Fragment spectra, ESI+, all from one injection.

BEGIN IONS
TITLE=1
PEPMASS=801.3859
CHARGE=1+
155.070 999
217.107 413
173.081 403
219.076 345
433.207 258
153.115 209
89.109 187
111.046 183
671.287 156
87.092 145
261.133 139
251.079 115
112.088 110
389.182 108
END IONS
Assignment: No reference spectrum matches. No formula scored well. By mass alone: 111.046 C6H7O2+, 89.109 C4H13N2+, 87.092 C4H11N2+. Observed at 4.9 min.

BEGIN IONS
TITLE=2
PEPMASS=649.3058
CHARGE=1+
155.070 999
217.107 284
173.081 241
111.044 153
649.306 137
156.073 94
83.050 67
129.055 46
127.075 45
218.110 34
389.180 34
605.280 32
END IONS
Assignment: Tentative composition C30H49O15+. Confidence 0.66. Observed at 4.9 min.
Possible structures for C30H48O15 [M+H]+ (probability): O=C1CCCCC(=O)OCCOCCOC(=O)CCCCC(=O)OCCOCCOC(=O)CCCCC(=O)OCCOCCO1 (in silico), p=0.22; none of these, p=0.78

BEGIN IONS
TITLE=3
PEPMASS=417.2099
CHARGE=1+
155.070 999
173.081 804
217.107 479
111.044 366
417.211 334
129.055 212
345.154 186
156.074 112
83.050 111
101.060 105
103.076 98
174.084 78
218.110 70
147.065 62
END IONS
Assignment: C20H33O9+; most likely C20H32O9 as [M+H]+. No structure assigned. Confidence 0.73. Observed at 5.0 min.
Possible structures for C20H32O9 [M+H]+ (probability): O=C1CCCCC(=O)OCCOCCOC(=O)CCCCC(=O)OCCCCO1 (in silico), p=0.12; CC1CCOC(=O)CCCCC(=O)OCCOCCOC(=O)CCCCC(=O)O1 (in silico), p=0.03; none of these, p=0.85

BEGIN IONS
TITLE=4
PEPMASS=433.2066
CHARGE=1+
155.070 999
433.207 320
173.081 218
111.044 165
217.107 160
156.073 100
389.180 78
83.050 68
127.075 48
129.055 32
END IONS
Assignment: Tentatively 1,4,7,14,17,20-hexaoxacyclohexacosane-8,13,21,26-tetrone, O=C1CCCCC(=O)OCCOCCOC(=O)CCCCC(=O)OCCOCCO1 (C20H32O10, [M+H]+). Likely class: Carboxylic acids and derivatives. Confidence 0.67. Observed at 5.0 min.
Possible structures for C20H32O10 [M+H]+ (probability): 1,4,7,14,17,20-hexaoxacyclohexacosane-8,13,21,26-tetrone, O=C1CCCCC(=O)OCCOCCOC(=O)CCCCC(=O)OCCOCCO1, p=0.67; none of these, p=0.33

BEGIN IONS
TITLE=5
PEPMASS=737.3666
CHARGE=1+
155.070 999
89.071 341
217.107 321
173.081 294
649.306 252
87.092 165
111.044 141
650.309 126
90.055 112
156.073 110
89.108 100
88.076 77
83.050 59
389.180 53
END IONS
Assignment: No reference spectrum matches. No formula scored well. By mass alone: 90.055 C3H8NO2+, 89.071 C3H9N2O+, 87.092 C4H11N2+. Observed at 4.9 min.

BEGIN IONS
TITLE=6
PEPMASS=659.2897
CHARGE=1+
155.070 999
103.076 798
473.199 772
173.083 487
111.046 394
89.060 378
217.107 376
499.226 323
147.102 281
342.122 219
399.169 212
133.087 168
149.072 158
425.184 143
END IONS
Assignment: Tentative composition C29H48NaO15+. Confidence 0.51. Observed at 4.8 min.

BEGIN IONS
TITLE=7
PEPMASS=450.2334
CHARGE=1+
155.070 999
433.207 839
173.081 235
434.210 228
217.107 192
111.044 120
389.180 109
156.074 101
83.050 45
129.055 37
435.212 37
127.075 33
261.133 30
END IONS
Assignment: Likely 1,4,7,14,17,20-hexaoxacyclohexacosane-8,13,21,26-tetrone, O=C1CCCCC(=O)OCCOCCOC(=O)CCCCC(=O)OCCOCCO1 (C20H32O10, [M+NH4]+). Likely class: Carboxylic acids and derivatives. Confidence 0.74. Observed at 5.1 min.
Possible structures for C20H32O10 [M+NH4]+ (probability): 1,4,7,14,17,20-hexaoxacyclohexacosane-8,13,21,26-tetrone, O=C1CCCCC(=O)OCCOCCOC(=O)CCCCC(=O)OCCOCCO1, p=0.74; none of these, p=0.26

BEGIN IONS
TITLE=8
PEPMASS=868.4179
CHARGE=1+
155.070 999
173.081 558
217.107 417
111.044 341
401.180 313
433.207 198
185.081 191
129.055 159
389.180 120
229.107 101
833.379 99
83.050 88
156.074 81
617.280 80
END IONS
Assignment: Tentative composition C39H66NO20+. Confidence 0.85. Observed at 5.1 min.

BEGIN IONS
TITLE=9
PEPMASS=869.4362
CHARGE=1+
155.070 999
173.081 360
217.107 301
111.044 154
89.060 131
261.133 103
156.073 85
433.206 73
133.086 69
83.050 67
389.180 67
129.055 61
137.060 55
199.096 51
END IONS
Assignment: Tentative composition C40H69O20+. This ion alone may not settle the call. Confidence 0.78. Observed at 5.0 min.

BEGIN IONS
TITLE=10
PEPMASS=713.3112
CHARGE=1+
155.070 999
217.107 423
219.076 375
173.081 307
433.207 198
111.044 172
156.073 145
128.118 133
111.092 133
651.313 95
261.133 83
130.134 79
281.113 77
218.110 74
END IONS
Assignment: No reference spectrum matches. Formula candidates: C38H45N6O6S+ 0.20. By mass alone: 130.134 C6H16N3+. Observed at 4.9 min.

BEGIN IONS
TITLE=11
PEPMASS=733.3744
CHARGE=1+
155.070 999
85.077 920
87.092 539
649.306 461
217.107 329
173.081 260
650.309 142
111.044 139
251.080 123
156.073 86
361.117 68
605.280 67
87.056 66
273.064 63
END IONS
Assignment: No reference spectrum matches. No formula scored well. By mass alone: 87.092 C4H11N2+, 87.056 C3H7N2O+, 85.077 C4H9N2+. Observed at 4.9 min.

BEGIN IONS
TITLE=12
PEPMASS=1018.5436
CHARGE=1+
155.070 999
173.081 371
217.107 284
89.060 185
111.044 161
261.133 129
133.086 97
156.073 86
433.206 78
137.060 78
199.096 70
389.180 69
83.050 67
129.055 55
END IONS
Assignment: Tentative composition C46H84NO23+. Confidence 0.58. Observed at 5.0 min.

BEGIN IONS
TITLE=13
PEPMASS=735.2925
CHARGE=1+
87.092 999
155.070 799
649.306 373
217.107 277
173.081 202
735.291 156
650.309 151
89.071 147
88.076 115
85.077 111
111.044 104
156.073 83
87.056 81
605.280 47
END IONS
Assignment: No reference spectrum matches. No formula scored well. By mass alone: 89.071 C3H9N2O+, 88.076 C4H10NO+, 87.092 C4H11N2+. Observed at 4.9 min.

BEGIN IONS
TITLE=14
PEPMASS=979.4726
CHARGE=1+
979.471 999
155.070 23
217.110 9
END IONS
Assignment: Tentative composition C44H76NaO22+. This ion alone may not settle the call. Confidence 0.83. Observed at 5.0 min.

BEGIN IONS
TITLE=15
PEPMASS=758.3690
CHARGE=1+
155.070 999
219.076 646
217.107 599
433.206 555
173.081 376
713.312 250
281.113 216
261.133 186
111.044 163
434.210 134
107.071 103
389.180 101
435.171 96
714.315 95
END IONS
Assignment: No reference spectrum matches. No formula scored well. Precursor loses C2H7N to 713.312. By mass alone: 107.071 C4H11O3+. Observed at 4.8 min.

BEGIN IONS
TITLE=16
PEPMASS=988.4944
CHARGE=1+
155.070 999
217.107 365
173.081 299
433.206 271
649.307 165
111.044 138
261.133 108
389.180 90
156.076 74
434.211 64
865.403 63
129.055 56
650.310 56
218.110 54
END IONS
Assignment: C44H78NO23+; most likely C44H74O23 as [M+NH4]+. No structure assigned. Confidence 0.78. Observed at 4.8 min.

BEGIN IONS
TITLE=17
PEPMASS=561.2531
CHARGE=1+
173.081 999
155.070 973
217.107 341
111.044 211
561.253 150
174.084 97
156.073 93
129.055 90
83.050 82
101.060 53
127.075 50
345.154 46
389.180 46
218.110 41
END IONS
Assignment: Tentative composition C26H41O13+. This ion alone may not settle the call. Confidence 0.60. Observed at 4.9 min.

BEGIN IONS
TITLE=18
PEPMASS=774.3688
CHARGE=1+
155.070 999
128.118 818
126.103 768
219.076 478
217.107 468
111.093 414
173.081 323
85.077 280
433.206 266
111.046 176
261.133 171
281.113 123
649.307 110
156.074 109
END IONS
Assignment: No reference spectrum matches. No formula scored well. By mass alone: 111.093 C6H11N2+, 111.046 C6H7O2+, 85.077 C4H9N2+. Observed at 4.9 min.

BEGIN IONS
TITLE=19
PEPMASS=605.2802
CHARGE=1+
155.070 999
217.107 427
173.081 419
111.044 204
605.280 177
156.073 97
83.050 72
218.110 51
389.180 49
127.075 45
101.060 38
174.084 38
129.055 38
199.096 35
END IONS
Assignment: C28H45O14+; most likely C28H44O14 as [M+H]+. No structure assigned. Confidence 0.71. Observed at 5.0 min.

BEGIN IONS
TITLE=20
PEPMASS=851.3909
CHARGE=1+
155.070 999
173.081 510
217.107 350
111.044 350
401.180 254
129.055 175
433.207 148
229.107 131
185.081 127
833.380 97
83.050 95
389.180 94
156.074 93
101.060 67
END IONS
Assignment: Tentative composition C39H63O20+. Confidence 0.69. Observed at 5.1 min.

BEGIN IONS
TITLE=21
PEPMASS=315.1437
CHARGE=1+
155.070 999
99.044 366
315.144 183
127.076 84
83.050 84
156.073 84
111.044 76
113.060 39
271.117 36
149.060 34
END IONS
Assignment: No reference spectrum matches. Formula candidates: C15H23O7+ 0.68. Top candidate: [M+H]+ of C15H22O7. Observed at 4.9 min.

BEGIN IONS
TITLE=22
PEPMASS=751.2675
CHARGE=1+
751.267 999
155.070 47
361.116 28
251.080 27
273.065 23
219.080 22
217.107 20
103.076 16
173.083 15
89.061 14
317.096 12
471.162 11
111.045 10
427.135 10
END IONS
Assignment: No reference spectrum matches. No formula scored well. By mass alone: 89.061 C4H9O2+. Observed at 4.8 min.

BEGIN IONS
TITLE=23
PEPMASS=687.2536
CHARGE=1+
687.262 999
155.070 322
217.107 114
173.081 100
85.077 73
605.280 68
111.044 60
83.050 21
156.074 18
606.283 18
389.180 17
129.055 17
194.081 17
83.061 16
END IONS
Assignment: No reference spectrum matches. No formula scored well. By mass alone: 85.077 C4H9N2+, 83.061 C4H7N2+. Observed at 4.9 min.

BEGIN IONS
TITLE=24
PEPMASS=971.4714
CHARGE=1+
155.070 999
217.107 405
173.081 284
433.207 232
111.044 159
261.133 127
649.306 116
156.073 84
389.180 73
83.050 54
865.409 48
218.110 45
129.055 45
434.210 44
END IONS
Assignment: Tentative composition C44H75O23+. This ion alone may not settle the call. Confidence 0.83. Observed at 4.8 min.

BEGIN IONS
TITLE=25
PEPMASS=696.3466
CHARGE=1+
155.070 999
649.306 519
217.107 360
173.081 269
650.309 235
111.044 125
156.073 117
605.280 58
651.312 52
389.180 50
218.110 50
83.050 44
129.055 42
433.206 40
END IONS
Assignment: Tentative composition C32H55O16+. What was isolated is the M+1 isotope of that ion. Confidence 0.58. Observed at 4.9 min.

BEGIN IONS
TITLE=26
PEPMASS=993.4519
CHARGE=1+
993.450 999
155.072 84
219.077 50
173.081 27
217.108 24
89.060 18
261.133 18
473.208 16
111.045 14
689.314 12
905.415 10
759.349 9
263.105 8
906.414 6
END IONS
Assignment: C44H74NaO23+; most likely C44H74O23 as [M+Na]+. No structure assigned. This ion alone may not settle the call. Confidence 0.73. Observed at 4.8 min.

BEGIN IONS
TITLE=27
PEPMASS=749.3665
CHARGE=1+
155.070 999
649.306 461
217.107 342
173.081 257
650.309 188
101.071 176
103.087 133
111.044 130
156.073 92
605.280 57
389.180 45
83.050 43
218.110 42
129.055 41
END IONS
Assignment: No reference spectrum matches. No formula scored well. By mass alone: 103.087 C4H11N2O+, 101.071 C4H9N2O+. Observed at 4.9 min.

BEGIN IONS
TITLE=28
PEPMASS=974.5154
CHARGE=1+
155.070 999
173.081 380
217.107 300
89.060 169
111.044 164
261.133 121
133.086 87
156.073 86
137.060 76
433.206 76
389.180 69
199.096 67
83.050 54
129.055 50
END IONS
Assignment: Tentative composition C44H80NO22+. Confidence 0.85. Observed at 5.0 min.

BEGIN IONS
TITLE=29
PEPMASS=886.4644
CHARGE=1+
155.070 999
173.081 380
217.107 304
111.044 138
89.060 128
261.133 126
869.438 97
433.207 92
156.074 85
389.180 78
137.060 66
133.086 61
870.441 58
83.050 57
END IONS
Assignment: Tentative composition C40H72NO20+. Confidence 0.84. Observed at 5.0 min.

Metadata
Sample origin: Homo sapiens
MS platform: Q Exactive
Study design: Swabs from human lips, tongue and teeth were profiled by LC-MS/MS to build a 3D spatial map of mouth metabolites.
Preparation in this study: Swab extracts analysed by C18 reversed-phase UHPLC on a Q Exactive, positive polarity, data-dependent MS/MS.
Method: C18 RP-UHPLC, Q Exactive, positive mode
Material: mouth swab
Dataset: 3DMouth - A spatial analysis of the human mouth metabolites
Tags: Human, Swab, Mouth, Teeth
